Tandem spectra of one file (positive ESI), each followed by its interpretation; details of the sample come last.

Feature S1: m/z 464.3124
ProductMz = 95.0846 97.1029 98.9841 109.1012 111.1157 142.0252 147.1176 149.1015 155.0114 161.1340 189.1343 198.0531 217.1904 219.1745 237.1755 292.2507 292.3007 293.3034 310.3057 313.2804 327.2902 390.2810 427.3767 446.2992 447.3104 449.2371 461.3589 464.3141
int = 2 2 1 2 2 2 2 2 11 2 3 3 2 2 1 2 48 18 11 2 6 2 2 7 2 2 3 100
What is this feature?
Tentatively the lipid LPE O-18:2 (C23H46NO6P, [M+H]+). This scan alone may not settle the call. Retention time: 7.9 min.
Peaks:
  m/z 464.3141 precursor
  m/z 327.2902 C20H39O3+
  m/z 292.3007 C20H38N+
  m/z 219.1745 C15H23O+
  m/z 198.0531 C5H13NO5P+
  m/z 111.1157 C8H15+
  m/z 109.1012 C8H13+

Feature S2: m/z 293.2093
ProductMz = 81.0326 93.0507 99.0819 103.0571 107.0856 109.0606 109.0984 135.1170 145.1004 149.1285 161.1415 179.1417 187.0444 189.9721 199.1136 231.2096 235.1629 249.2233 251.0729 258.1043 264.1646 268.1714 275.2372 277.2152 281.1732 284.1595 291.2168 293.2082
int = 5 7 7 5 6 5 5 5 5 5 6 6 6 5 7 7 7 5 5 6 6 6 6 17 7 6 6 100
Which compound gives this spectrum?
Small ions: 145.1004 C11H13+, 135.1170 C10H15+, 107.0856 C8H11+. No confident formula. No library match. Retention time: 7.9 min.

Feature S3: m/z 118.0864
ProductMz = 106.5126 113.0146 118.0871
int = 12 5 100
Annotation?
Ion formula probably C5H12NO2+. This scan alone may not settle the call. Retention time: 7.9 min.

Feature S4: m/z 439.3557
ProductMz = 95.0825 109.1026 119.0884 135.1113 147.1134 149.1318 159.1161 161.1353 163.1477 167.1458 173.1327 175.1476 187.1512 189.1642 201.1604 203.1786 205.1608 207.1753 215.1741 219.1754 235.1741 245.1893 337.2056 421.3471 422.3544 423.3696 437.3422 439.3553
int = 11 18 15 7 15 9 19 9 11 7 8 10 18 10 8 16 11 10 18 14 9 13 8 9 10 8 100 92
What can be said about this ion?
Ion formula C30H47O2+; adduct and structure open. Retention time: 8.0 min.

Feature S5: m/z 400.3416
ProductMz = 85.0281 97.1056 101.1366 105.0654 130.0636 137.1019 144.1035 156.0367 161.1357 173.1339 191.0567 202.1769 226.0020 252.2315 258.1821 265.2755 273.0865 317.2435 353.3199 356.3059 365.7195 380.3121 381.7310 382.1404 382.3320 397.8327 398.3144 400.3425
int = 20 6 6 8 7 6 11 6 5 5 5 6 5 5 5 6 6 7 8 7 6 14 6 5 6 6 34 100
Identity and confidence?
Ion formula probably C23H46NO4+. Retention time: 8.0 min.

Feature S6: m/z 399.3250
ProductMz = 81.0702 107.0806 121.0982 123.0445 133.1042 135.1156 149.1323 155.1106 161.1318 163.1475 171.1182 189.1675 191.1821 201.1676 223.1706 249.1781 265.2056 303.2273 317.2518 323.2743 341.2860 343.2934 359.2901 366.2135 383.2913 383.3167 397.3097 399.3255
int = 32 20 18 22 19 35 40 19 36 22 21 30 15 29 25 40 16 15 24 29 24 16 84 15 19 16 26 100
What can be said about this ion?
Ion formula probably C27H43O2+. Retention time: 8.0 min.

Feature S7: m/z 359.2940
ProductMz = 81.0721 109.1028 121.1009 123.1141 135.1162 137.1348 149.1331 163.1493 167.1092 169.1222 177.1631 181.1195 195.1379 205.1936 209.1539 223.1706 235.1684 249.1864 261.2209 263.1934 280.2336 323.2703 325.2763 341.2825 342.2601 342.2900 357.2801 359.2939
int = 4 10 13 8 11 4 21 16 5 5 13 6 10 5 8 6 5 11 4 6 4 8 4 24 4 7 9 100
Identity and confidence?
Ion formula C24H39O2+; adduct and structure open. This scan alone may not settle the call. Retention time: 8.0 min.

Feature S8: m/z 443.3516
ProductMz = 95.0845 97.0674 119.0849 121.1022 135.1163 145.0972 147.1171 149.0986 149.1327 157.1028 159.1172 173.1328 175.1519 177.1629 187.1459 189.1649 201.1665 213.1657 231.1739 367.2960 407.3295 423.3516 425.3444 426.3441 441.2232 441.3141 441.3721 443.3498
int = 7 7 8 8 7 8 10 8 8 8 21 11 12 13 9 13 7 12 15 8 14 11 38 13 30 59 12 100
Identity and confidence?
Ion formula C29H47O3+; adduct and structure open. This scan alone may not settle the call. Retention time: 8.0 min.

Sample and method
Source: Mus musculus
MS platform: maXis
Time: 4 months
Health: no IgA
Antibiotics: none
Strain: FVB
Method: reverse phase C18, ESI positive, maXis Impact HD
Material: feces
Extract: ethanol-water (9:1)
Treatment: normal chow diet
Dataset: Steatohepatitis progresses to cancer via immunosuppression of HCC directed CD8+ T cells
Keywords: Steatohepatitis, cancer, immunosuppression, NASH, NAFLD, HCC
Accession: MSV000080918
